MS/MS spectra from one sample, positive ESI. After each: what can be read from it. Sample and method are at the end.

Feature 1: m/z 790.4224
strong (>30%): 229.1543 [C11H21N2O3+] 233.1252 [C8H17N4O4+] 383.2296 790.4192 [C41H56N7O9+ precursor]
medium (5-30%): 120.0860 155.0807 [C7H11N2O2+] 217.1354 [C13H17N2O+] 261.1213 286.1733 384.2342
Annotation?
C41H56N7O9+; most likely C41H55N7O9 as [M+H]+. No structure assigned. This scan alone may not settle the call. Confidence 0.75. RT 3.0 min.
Possible structures for C41H55N7O9 [M+H]+ (probability): CCC(C)C(NC(=O)C1CCCN1C(=O)CNC(=O)C1CCCN1C(=O)C(Cc1ccccc1)NC(=O)C1CCCN1C(=O)C(N)Cc1ccc(O)cc1)C(=O)O 44%; none of these 56%

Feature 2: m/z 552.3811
strong (>30%): 183.1462 211.1442 [C11H19N2O2+] 229.1550 [C11H21N2O3+]
medium (5-30%): 212.1496 230.1569 324.2235 [C12H30N5O5+]
weak (<5%): 70.0684 306.2283 308.1917 [C11H26N5O5+]
What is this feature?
C28H50N5O6+; most likely C28H49N5O6 as [M+H]+. No structure assigned. Confidence 0.78. RT 3.1 min.
Possible structures for C28H49N5O6 [M+H]+ (probability): CC(C)CC(N)C(=O)N1CCCC1C(=O)NC(CC(C)C)C(=O)N1CCCC1C(=O)NC(CC(C)C)C(=O)O 15%; CCC(C)C(N)C(=O)N1CCCC1C(=O)NC(C(=O)N1CCCC1C(=O)NC(C(=O)O)C(C)CC)C(C)CC (in silico) 3%; none of these 82%

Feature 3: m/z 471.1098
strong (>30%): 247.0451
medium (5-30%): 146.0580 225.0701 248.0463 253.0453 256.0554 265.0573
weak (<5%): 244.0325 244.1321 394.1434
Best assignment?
Ion formula probably C26H16N4NaO4+. This scan alone may not settle the call. Confidence 0.55. RT 3.4 min.
Possible structures for C13H8N2O2 [2M+Na]+ (probability): phenazine-1-carboxylic acid, O=C(O)c1cccc2nc3ccccc3nc12 30%; none of these 70%

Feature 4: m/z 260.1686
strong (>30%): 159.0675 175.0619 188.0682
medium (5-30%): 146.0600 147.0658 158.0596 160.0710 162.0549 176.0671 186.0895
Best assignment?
Reads as calcium adduct ion (CaC15H26N+). Confidence 0.82. RT 3.7 min.

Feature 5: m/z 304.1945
strong (>30%): 286.1769 [C18H24NO2+]
medium (5-30%): 146.0536 159.0672 175.0644 183.0697 184.0743 186.0581 198.0926 287.1779 304.1929
What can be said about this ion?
Ion formula probably C18H26NO3+. This scan alone may not settle the call. Confidence 0.76. RT 4.0 min.

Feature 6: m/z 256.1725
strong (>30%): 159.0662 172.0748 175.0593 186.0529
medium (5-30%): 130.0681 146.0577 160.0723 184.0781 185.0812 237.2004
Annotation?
Ion formula probably C17H22NO+. Much of the strong signal is not assigned to this ion. RT 4.3 min.

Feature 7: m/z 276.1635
strong (>30%): 175.0623 274.1811
medium (5-30%): 147.0669 159.0677 162.0506 176.0695 [C10H10NO2+] 188.0701 [C11H10NO2+] 202.0865 [C12H12NO2+] 273.1983 276.1615 [C16H22NO3+ precursor]
Best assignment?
C16H22NO3+; most likely C16H21NO3 as [M+H]+. No structure assigned. Class: Quinolines and derivatives. Confidence 0.89. RT 4.3 min.
Possible structures (probability): 2-heptyl-1,3-dihydroxyquinolin-4-one, CCCCCCCc1c(O)c(=O)c2ccccc2n1O as [M+H]+ 14%; 1-hydroxy-2-(7-hydroxyheptyl)quinolin-1-ium-4-ol, OCCCCCCCc1cc(O)c2ccccc2[n+]1O as [M+H]+ 11%; 3-hydroxy-2-(7-hydroxyheptyl)-1H-quinolin-4-one, OCCCCCCCc1nc2ccccc2c(O)c1O as [M+H]+ (in silico) 11%; none of these 64%

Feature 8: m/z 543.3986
strong (>30%): 272.2006 [C18H26NO+]
medium (5-30%): 270.1865 [C18H24NO+] 273.2030
weak (<5%): 271.1849
Annotation?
Ion formula probably C36H51N2O2+. Confidence 0.82. RT 4.6 min.

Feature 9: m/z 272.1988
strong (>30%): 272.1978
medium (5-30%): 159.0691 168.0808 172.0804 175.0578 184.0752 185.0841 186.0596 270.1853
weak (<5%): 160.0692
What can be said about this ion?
Reads as magnesium adduct ion (MgC13H27N3Na+). This scan alone may not settle the call. Confidence 0.60. RT 4.7 min.

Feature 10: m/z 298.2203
strong (>30%): 159.0683 172.0760 [C11H10NO+] 298.2171 [C20H28NO+ precursor]
medium (5-30%): 160.0733 173.0798 184.0766 [C12H10NO+] 198.0901 [C13H12NO+] 296.2021
weak (<5%): 186.0885 210.0934
Which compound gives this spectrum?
[M+H]+ of C20H27NO; a weak lead is CCCCCCCCC=CCc1cc(=O)c2ccccc2[nH]1 or something close to it. Confidence 0.51. RT 4.7 min.
Possible structures for C20H27NO [M+H]+ (probability): CCCCCCCCC=CCc1cc(=O)c2ccccc2[nH]1 51%; 2-[(E)-dec-1-enyl]-1-methylquinolin-4-one, CCCCCCCCC=Cc1cc(=O)c2ccccc2n1C 6%; 2-octyl-1-prop-1-enylquinolin-4-one, CC=Cn1c(CCCCCCCC)cc(=O)c2ccccc21 4%; none of these 39%

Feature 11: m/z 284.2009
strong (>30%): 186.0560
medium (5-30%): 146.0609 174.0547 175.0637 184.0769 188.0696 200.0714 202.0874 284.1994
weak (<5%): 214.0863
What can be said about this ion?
Reads as calcium adduct ion (CaC13H30N3O+). Confidence 0.91. RT 4.7 min.

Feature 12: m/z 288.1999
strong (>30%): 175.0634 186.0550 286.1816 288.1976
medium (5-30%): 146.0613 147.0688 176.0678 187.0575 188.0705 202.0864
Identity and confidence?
Reads as calcium adduct ion (CaC17H30N+). Confidence 0.56. RT 4.9 min.

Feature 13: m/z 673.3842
strong (>30%): 315.1063 381.2586 [C20H38NaO5+] 673.3810 [C32H58NaO13+ precursor]
medium (5-30%): 211.1299 [C10H20NaO3+] 333.1133 357.1835 382.2565 503.2448 527.3177 [C26H48NaO9+] 528.3212
Best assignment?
[M+Na]+ of C32H58O13; a weak lead is Rha-Rha-C10-C10, CCCCCCCC(CC(=O)O)OC(=O)CC(CCCCCCC)OC1OC(C)C(O)C(O)C1OC1OC(C)C(O)C(O)C1O or something close to it. Confidence 0.60. RT 5.0 min.
Possible structures for C32H58O13 [M+Na]+ (probability): Rha-Rha-C10-C10, CCCCCCCC(CC(=O)O)OC(=O)CC(CCCCCCC)OC1OC(C)C(O)C(O)C1OC1OC(C)C(O)C(O)C1O 60%; CCCCCCCC(CC(=O)O)OC(=O)CC(CCCCCCC)OC1OC(C)C(O)C(OC2OC(C)C(O)C(O)C2O)C1O 6%; CCCCCCCC(CC(=O)O)OC(=O)CC(CCCCCCC)OC1(OC2OC(C)C(O)C(O)C2O)COC(C)C(O)C1O 5%; CCCCCC(C)C(CC(=O)O)OC(=O)CC(OC1OC(C)C(O)C(O)C1OC1OC(C)C(O)C(O)C1O)C(C)CCCCC 4%; none of these 25%

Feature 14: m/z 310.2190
strong (>30%): 159.0679 172.0748 [C11H10NO+] 310.2194 [C21H28NO+ precursor]
medium (5-30%): 175.0582 183.0697 185.0922 186.0879 188.0745 200.1052 [C13H14NO+] 245.1050
Which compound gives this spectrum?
Ion formula probably C21H28NO+. This scan alone may not settle the call. Confidence 0.68. RT 5.1 min.

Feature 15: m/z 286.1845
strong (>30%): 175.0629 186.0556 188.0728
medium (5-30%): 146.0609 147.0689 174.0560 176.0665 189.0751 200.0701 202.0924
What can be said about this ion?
Reads as calcium adduct ion (CaC15H29NNa+). Confidence 0.79. RT 5.1 min.

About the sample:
Organism: Pseudomonas aeruginosa
MS platform: microTOF LC
Study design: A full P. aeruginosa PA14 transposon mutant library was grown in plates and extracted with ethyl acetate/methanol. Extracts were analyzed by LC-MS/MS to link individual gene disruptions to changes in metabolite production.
Extract: ethyl acetate/methanol
Strain: PA14
Genotype: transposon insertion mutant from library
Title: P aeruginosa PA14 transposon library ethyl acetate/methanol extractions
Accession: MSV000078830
